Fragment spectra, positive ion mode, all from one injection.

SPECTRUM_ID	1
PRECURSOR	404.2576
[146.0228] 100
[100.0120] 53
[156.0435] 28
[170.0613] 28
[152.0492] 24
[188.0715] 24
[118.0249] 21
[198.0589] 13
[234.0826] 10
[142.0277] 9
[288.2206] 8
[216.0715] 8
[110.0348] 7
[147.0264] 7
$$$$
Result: Small ions: 110.0348 C4H4N3O+. No confident formula. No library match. Elutes at 251 s.

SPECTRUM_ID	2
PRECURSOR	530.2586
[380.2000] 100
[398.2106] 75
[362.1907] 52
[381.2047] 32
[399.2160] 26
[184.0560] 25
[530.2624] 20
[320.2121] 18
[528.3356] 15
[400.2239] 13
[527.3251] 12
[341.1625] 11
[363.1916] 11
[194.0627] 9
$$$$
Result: Candidate ion formulas, none certain: C29H40NO6S+ 0.21. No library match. Elutes at 253 s.

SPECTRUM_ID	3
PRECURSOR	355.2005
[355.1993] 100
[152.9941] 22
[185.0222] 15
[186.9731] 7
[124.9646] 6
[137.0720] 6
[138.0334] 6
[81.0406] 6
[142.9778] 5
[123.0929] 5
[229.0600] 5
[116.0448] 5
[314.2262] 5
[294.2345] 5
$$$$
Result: No confident formula. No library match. Elutes at 280 s.

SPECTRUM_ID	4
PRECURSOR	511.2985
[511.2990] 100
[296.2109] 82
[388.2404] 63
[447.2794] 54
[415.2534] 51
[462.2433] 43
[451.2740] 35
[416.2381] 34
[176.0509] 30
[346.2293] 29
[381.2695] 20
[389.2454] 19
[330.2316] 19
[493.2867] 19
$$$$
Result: Precursor loses H2O to 493.2867, CH2O2 + H2O to 447.2794. No confident formula. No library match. Elutes at 296 s.

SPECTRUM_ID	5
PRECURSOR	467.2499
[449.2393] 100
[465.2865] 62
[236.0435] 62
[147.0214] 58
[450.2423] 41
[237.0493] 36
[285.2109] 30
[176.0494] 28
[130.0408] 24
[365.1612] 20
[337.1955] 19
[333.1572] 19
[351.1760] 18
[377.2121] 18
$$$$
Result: Precursor loses H2O to 449.2393. No confident formula. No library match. Elutes at 311 s.

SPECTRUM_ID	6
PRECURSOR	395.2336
[199.0394] 100 <C12H7O3+>
[395.2334] 83 <C24H31N2O3+ precursor>
[375.2970] 21
[98.9571] 18
[337.1970] 18
[393.2555] 16
[200.0440] 11
[167.0097] 10
[154.9908] 10
[335.1560] 9
[124.9741] 8
[319.1845] 8
[197.1163] 7 <C11H17O3+>
[264.1812] 7
$$$$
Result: Tentative composition C24H31N2O3+. Confidence 0.87. Elutes at 313 s.

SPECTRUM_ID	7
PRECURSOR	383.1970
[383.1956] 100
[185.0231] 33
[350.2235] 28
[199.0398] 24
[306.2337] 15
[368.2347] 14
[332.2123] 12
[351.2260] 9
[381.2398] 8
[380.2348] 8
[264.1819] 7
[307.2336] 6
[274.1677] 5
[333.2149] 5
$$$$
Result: Tentative composition C22H27N2O4+. Elutes at 315 s.

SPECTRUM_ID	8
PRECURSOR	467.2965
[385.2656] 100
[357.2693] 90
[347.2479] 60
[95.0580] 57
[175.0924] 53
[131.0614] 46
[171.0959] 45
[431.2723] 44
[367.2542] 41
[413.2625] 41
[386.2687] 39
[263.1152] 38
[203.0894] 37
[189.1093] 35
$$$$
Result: Precursor loses 3 H2O to 413.2625. No confident formula. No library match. Elutes at 317 s.

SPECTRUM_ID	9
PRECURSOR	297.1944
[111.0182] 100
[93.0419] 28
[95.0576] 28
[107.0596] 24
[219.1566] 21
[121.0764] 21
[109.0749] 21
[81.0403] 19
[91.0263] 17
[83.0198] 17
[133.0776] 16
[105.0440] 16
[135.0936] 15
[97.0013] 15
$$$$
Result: Small ions: 121.0764 C7H9N2+, 107.0596 C6H7N2+, 105.0440 C6H5N2+. No confident formula. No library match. Elutes at 320 s.

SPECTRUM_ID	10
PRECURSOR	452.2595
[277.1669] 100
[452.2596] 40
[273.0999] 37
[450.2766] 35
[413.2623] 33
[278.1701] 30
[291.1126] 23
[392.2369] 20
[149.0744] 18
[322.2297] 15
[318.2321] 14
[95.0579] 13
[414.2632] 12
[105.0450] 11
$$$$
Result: Precursor loses C2H4O2 to 392.2369. Small ions: 105.0450 C6H5N2+. No confident formula. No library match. Elutes at 324 s.

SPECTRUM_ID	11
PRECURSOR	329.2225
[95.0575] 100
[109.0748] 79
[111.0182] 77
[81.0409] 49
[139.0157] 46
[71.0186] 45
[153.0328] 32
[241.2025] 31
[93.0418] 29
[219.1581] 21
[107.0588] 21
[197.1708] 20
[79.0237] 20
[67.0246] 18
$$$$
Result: Small ions: 111.0182 C4H3N2O2+. No confident formula. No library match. Elutes at 325 s.

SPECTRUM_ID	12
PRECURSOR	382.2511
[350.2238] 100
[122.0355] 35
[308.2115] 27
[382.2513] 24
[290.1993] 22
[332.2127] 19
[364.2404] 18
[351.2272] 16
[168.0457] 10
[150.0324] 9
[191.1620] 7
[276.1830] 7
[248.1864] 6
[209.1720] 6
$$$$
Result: Precursor loses H2O to 364.2404, CH4O to 350.2238. Candidate ion formulas, none certain: C23H32N3O2+ 0.31. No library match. Elutes at 335 s.

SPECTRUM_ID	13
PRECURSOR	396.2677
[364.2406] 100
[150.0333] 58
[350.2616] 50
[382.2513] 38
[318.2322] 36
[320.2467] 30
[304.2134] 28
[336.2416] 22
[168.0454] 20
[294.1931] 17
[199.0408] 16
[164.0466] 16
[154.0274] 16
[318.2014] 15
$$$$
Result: Precursor loses CH4O to 364.2406, CH2O2 to 350.2616. Candidate ion formulas, none certain: C21H38N3O2S+ 0.13. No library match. Elutes at 337 s.

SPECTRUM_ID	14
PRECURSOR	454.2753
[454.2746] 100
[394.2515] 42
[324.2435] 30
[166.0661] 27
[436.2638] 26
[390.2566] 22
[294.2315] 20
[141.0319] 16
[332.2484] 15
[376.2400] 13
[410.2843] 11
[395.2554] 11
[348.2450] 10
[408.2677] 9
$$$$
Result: Precursor loses H2O to 436.2638, CO2 to 410.2843, C2H4O2 to 394.2515, CH2O2 + H2O to 390.2566. No confident formula. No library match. Elutes at 337 s.

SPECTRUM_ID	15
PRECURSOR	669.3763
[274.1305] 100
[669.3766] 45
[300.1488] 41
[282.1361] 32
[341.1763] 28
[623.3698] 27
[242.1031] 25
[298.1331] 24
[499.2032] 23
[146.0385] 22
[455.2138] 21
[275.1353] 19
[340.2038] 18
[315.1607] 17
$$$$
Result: Precursor loses CH2O2 to 623.3698. No confident formula. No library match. Elutes at 339 s.

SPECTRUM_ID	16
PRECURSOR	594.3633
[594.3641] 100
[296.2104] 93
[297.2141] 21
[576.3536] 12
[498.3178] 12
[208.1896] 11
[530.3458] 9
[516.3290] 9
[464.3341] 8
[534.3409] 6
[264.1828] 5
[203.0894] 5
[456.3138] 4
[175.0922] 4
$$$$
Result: Precursor loses H2O to 576.3536, CH2O2 + H2O to 530.3458. No confident formula. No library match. Elutes at 341 s.

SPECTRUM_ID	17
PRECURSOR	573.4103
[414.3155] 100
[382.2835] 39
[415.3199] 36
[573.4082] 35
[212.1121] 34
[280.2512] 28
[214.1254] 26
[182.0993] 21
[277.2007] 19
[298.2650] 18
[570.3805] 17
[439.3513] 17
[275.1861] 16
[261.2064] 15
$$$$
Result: No confident formula. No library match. Elutes at 346 s.

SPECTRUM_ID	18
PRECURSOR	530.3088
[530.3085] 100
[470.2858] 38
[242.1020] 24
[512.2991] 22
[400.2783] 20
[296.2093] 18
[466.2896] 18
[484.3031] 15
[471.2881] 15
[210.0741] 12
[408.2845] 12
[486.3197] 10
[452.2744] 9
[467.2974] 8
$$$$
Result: Precursor loses H2O to 512.2991, CH2O2 to 484.3031, C2H4O2 to 470.2858, CH2O2 + H2O to 466.2896. No confident formula. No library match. Elutes at 358 s.

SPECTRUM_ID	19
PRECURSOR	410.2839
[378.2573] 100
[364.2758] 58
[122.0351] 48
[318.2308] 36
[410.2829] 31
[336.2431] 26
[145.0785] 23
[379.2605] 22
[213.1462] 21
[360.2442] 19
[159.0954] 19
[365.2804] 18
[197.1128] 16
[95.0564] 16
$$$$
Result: Precursor loses CH4O to 378.2573. No confident formula. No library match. Elutes at 361 s.

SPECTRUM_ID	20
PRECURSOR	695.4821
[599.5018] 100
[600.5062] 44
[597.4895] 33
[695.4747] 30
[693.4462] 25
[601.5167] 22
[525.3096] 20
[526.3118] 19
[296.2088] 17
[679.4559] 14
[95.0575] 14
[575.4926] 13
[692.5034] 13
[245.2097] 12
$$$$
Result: No confident formula. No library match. Elutes at 387 s.

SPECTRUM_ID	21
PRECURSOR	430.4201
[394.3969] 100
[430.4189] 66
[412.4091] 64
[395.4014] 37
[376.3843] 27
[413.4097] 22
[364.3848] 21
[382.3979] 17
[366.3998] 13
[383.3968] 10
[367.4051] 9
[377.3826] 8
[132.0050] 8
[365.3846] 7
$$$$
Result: Precursor loses H2O to 412.4091, 2 H2O to 394.3969. No confident formula. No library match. Elutes at 405 s.

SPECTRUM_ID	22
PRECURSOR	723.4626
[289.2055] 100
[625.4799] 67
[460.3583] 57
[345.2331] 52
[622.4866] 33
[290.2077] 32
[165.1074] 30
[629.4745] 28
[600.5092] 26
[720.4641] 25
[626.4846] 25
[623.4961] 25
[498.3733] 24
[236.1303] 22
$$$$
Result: No confident formula. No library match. Elutes at 413 s.

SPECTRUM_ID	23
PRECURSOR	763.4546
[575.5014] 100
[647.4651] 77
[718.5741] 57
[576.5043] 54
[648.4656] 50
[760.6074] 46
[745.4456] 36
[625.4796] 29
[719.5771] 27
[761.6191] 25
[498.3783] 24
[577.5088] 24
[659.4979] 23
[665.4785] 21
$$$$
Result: Precursor loses H3PO4 to 665.4785. No confident formula. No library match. Elutes at 413 s.

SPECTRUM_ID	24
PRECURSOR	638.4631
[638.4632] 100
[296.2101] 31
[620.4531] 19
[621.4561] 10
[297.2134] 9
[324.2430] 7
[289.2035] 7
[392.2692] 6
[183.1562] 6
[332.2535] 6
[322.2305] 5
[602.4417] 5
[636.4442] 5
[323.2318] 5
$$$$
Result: Precursor loses H2O to 620.4531, 2 H2O to 602.4417. No confident formula. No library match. Elutes at 430 s.

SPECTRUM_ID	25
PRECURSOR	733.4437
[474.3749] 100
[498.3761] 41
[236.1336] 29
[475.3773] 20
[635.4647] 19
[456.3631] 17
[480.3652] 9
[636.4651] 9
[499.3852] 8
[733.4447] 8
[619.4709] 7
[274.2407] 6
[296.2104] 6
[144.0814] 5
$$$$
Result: Precursor loses H3PO4 to 635.4647. Small ions: 144.0814 C10H10N+. No confident formula. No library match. Elutes at 432 s.

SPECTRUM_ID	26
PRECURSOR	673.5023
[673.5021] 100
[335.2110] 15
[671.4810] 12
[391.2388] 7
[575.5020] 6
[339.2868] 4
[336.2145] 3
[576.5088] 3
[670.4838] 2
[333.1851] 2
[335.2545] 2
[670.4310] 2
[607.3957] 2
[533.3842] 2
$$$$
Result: No confident formula. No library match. Elutes at 433 s.

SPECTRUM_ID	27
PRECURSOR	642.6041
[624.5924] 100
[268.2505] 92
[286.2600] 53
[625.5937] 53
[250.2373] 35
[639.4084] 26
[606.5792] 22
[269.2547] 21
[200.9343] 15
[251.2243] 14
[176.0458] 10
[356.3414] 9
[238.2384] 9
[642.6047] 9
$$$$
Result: Precursor loses H2O to 624.5924, 2 H2O to 606.5792. No confident formula. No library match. Elutes at 551 s.

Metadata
Source: Ramaria flavobrunnescens var. aromatica
Mass spectrometer: impact HD
Extract: methanol
Material: mushroom fruiting body tissue
Setting: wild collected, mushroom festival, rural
Title: Mount Pisgah Mushrooms 2019 Samples
Keywords: Mushrooms, Mount Pisgah
MassIVE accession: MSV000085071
